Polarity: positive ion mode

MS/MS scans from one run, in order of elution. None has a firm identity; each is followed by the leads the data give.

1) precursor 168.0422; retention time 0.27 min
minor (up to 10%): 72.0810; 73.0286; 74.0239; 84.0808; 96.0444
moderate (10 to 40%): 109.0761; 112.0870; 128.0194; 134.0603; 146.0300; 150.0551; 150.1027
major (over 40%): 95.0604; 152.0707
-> Best ion formula, uncertain: C6H11KNO2+. Another ion of the same compound would help confirm this. Much of the strong signal is not assigned to this ion.

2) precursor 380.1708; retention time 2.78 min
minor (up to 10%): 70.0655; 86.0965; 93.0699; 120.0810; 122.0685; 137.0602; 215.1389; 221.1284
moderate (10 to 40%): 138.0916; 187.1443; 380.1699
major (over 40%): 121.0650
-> Best ion formula, uncertain: C19H26NO7+. Confidence 0.88.

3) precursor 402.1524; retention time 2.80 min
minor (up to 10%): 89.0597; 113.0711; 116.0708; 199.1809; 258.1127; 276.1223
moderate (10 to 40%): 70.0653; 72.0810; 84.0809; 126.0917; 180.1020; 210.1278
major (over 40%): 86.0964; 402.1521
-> Best ion formula, uncertain: C19H25NNaO7+. Another ion of the same compound would help confirm this. Confidence 0.86.
